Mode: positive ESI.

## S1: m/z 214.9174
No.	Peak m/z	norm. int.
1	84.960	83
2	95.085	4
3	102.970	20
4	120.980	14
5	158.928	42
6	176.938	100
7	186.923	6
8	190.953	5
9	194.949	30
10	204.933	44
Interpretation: Reads as inorganic or metal-containing ion. Confidence 0.80. RT 10 s.

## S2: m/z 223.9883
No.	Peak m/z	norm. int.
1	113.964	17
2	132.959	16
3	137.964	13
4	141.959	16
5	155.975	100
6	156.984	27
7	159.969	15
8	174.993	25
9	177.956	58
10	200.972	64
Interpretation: Reads as inorganic or metal-containing ion. Confidence 0.80. RT 10 s.

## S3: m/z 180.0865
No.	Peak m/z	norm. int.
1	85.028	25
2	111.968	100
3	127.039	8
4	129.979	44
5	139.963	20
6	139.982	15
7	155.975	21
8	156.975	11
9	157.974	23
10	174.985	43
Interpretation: Assigned ions: 127.039 C6H7O3+, 85.028 C4H5O2+. Ion formula probably C6H14NO5+. Much of the strong signal is not assigned to this ion. RT 10 s.

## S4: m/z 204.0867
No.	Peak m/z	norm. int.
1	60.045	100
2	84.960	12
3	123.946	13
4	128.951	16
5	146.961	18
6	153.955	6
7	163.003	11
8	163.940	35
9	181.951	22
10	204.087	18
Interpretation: Ion formula C8H14NO5+; adduct and structure open. This scan alone may not settle the call. Much of the strong signal is not assigned to this ion. RT 11 s.

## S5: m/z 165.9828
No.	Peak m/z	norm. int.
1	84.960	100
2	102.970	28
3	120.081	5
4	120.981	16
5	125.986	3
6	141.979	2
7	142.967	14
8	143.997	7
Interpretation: Reads as inorganic or metal-containing ion. Confidence 0.80. RT 12 s.

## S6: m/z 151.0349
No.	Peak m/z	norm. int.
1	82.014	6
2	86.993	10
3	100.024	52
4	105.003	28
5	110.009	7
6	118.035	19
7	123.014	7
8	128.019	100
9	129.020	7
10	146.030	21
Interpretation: Probably not a sample metabolite as such: magnesium adduct ion, MgC5H7N2O2+. Confidence 0.79. RT 13 s.

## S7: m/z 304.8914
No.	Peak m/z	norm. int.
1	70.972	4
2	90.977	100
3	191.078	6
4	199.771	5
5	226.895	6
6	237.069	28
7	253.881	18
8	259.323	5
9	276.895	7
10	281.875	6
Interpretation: Reads as inorganic or metal-containing ion. Confidence 0.80. RT 13 s.

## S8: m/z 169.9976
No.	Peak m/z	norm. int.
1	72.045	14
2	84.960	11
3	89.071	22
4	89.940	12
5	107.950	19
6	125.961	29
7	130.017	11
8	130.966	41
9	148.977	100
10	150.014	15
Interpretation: Reads as inorganic or metal-containing ion. Confidence 0.80. RT 13 s.

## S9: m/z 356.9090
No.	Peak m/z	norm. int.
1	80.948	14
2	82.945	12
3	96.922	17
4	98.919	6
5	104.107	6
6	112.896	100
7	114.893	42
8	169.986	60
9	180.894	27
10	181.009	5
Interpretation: Reads as inorganic or metal-containing ion. Confidence 0.80. RT 14 s.

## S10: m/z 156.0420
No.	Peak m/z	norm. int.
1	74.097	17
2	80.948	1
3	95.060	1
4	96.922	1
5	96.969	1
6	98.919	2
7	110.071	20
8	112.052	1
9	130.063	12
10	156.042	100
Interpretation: Reads as inorganic or metal-containing ion. This scan alone may not settle the call. Confidence 0.78. RT 15 s.

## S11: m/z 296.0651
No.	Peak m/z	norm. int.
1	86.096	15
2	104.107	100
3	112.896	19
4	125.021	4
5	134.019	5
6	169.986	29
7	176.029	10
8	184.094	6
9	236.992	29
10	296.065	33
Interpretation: Mass differences fit C3H9N to 236.992. Peaks explained: 236.992 C5H11KO6P+, 104.107 C5H14NO+, 86.096 C5H12N+. [M+K]+ of C8H20NO6P, probably Glycero-3-phosphocholine, C[N+](C)(C)CCOP(=O)([O-])OCC(O)CO. Confidence 0.80. RT 15 s.
Structure candidates for C8H20NO6P [M+K]+, most likely first: Glycero-3-phosphocholine, C[N+](C)(C)CCOP(=O)([O-])OCC(O)CO: 0.80 | something else: 0.20

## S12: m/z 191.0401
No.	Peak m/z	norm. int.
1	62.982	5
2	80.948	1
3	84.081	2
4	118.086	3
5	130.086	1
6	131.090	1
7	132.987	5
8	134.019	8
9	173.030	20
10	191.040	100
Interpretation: Mass differences fit H2O to 173.030. No formula scored well. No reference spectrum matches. RT 16 s.

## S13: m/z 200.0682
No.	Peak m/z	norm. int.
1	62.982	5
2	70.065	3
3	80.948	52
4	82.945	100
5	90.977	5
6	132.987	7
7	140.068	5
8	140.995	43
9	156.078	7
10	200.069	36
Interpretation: Mass differences fit C3H9N to 140.995. Ion formula C7H15KNO3+; adduct and structure open. This ion alone may not settle the call. Much of the strong signal is not assigned to this ion. RT 16 s.

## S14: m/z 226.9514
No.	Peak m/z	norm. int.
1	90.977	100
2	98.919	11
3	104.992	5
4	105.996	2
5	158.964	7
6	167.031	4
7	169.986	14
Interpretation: Probably not a sample metabolite as such: salt cluster ion, C3HO4F3Na3+. Confidence 0.97. RT 17 s.

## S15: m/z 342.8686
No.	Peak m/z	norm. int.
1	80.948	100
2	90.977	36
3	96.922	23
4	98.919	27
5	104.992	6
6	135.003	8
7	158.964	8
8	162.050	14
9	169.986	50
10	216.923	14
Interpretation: Reads as inorganic or metal-containing ion. This scan alone may not settle the call. Confidence 0.78. RT 17 s.

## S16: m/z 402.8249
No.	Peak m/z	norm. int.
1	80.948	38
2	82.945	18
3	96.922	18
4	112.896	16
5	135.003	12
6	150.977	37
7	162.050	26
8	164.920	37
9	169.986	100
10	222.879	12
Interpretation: Reads as inorganic or metal-containing ion. Confidence 0.80. RT 17 s.

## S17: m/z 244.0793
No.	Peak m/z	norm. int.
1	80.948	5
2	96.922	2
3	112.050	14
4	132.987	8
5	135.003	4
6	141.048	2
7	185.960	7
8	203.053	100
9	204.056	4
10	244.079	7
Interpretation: Likely formula C8H15NO6 ([M+Na]+, ion C8H15NNaO6+). Class: Organooxygen compounds. This scan alone may not settle the call. Confidence 0.93. RT 18 s.
Structure candidates for C8H15NO6 [M+Na]+, most likely first: N-acetylglucosamine, CC(=O)NC1C(O)OC(CO)C(O)C1O: 0.05 | N#CCC(O)C(O)C(O)C(O)C(O)CO (in silico): 0.04 | N-Acetyl-D-Mannosamine, CC(=O)NC(C=O)C(O)C(O)C(O)CO: 0.04 | 2-ethanimidoyl-6-(hydroxymethyl)oxane-2,3,4,5-tetrol, CC(=N)C1(O)OC(CO)C(O)C(O)C1O: 0.03 | something else: 0.84

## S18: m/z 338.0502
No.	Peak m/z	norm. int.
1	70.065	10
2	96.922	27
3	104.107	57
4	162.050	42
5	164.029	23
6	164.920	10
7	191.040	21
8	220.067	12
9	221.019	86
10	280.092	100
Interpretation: Small ions: 104.107 C5H14NO+, 70.065 C4H8N+. No formula scored well. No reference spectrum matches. RT 18 s.

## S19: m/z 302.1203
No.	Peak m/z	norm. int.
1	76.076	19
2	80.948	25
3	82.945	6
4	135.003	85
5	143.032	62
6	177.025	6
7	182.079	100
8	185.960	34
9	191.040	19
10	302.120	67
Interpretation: Likely CC(C)C(NC(C=O)C(O)C(O)C(O)CO)C(=O)O or a close isomer (C11H21NO7, [M+Na]+). This scan alone may not settle the call. Confidence 0.78. RT 18 s.
Structure candidates for C11H21NO7 [M+Na]+, most likely first: CC(C)C(NC(C=O)C(O)C(O)C(O)CO)C(=O)O: 0.32 | something else: 0.68

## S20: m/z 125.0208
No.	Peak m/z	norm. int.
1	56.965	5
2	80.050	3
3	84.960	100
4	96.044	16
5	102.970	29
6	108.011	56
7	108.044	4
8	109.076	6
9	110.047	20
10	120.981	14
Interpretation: Ion formula probably C4H6NaO3+. This ion alone may not settle the call. Much of the strong signal is not assigned to this ion. RT 18 s.

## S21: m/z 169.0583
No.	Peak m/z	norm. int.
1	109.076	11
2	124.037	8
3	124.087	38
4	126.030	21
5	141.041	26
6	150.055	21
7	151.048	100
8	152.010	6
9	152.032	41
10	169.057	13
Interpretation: Mass differences fit NH3 to 152.032, H2O to 151.048. Fragment formulas: 152.032 C5H7NNaO3+, 151.048 C5H8N2NaO2+. [M+Na]+ of C5H10N2O3, probably Glutamine, NC(=O)CCC(N)C(=O)O. Class: Carboxylic acids and derivatives. Confidence 0.81. RT 19 s.
Structure candidates for C5H10N2O3 [M+Na]+, most likely first: Glutamine, NC(=O)CCC(N)C(=O)O: 0.81 | something else: 0.19

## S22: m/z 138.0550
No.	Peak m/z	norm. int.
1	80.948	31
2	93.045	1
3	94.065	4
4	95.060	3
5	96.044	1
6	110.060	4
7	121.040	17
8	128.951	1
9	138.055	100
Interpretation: Mass differences fit CO to 110.060, CO2 to 94.065. Fragments: 110.060 C6H8NO+, 94.065 C6H8N+. Ion formula probably C7H8NO2+. RT 19 s.

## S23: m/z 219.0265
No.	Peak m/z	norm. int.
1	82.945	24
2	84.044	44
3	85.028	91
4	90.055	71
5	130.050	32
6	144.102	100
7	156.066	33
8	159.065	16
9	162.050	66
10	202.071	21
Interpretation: Small ions: 130.050 C5H8NO3+, 90.055 C3H8NO2+, 85.028 C4H5O2+, 84.044 C4H6NO+. No formula scored well. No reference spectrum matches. RT 19 s.

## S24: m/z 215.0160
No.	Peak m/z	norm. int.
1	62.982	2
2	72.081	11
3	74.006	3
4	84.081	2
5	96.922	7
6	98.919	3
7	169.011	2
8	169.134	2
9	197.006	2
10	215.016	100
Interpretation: Mass differences fit H2O to 197.006, CH2O2 to 169.011. No formula scored well. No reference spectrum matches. RT 20 s.

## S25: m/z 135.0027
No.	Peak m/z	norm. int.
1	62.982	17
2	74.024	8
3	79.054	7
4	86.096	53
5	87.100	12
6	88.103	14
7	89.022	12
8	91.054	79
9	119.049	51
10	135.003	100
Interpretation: No formula scored well. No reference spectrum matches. RT 20 s.

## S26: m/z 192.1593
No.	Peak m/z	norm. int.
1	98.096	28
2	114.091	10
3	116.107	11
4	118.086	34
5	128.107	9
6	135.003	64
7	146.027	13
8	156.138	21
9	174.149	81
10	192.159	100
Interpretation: Mass differences fit H2O to 174.149, 2 H2O to 156.138. Assigned ions: 174.149 C9H20NO2+, 118.086 C5H12NO2+, 98.096 C6H12N+. Tentatively Triisopropanolamine, CC(O)CN(CC(C)O)CC(C)O (C9H21NO3, [M+H]+). Confidence 0.58. RT 21 s.
Structure candidates for C9H21NO3 [M+H]+, most likely first: Triisopropanolamine, CC(O)CN(CC(C)O)CC(C)O: 0.58 | something else: 0.42

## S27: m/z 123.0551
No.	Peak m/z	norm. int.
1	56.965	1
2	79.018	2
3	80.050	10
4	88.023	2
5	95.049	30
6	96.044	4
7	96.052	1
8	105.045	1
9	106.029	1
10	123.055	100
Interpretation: Mass differences fit HCN to 96.044, HNCO to 80.050. Ion formula C6H7N2O+; adduct and structure open. RT 21 s.

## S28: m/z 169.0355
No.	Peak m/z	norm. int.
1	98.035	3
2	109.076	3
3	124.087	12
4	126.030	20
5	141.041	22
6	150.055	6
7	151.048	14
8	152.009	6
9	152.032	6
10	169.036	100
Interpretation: Mass differences fit NH3 to 152.009, CO to 141.041, HNCO to 126.030. Fragment formulas: 141.041 C4H5N4O2+, 126.030 C4H4N3O2+, 98.035 C3H4N3O+. [M+H]+ of C5H4N4O3, probably Uric acid, O=c1[nH]c(=O)c2[nH]c(O)nc2[nH]1. Class: Imidazopyrimidines. Confidence 0.76. RT 21 s.
Structure candidates for C5H4N4O3 [M+H]+, most likely first: Uric acid, O=c1[nH]c(=O)c2[nH]c(O)nc2[nH]1: 0.76 | 2,4-dihydro-1H-pyrazolo[4,3-d]pyrimidine-3,5,7-trione, O=c1[nH]c(=O)c2[nH][nH]c(=O)c2[nH]1: 0.05 | something else: 0.19

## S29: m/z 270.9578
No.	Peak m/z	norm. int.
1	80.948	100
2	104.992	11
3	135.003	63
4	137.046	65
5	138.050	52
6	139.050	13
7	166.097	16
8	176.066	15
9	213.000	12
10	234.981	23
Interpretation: Reads as inorganic or metal-containing ion. This scan alone may not settle the call. Confidence 0.78. RT 21 s.

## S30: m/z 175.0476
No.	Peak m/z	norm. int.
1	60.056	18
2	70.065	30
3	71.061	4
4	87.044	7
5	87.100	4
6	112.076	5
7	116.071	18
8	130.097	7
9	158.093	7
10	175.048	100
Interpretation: Ion formula C7H8N2NaO2+; adduct and structure open. This ion alone may not settle the call. RT 22 s.

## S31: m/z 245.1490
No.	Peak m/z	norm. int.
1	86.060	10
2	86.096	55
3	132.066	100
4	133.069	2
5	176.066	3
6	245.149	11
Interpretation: Fragments: 132.066 C5H10NO3+, 86.096 C5H12N+, 86.060 C4H8NO+. Likely CC(C)CC(N)C(=O)N1CC(O)CC1C(=O)O or a close isomer (C11H20N2O4, [M+H]+). Class: Carboxylic acids and derivatives. Confidence 0.70. RT 24 s.
Structure candidates for C11H20N2O4 [M+H]+, most likely first: CC(C)CC(N)C(=O)N1CC(O)CC1C(=O)O: 0.70 | isoleucyl-hydroxyproline, CCC(C)C(N)C(=O)N1CC(O)CC1C(=O)O: 0.13 | something else: 0.17

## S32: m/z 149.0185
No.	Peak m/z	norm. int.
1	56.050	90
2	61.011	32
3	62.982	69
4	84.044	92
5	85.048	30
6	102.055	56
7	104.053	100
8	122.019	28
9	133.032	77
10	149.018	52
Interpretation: No formula scored well. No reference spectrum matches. RT 25 s.

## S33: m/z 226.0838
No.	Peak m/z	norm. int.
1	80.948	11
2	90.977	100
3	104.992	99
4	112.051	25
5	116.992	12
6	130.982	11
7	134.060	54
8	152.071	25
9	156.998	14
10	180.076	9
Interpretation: Small ions: 152.071 C8H10NO2+, 112.051 C4H6N3O+. No formula scored well. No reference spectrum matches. RT 25 s.

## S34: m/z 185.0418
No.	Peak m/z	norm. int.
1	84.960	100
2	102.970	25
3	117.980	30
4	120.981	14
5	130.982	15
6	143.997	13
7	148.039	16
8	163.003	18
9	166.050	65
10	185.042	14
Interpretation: Ion formula C6H10NaO5+; adduct and structure open. This ion alone may not settle the call. Much of the strong signal is not assigned to this ion. RT 26 s.
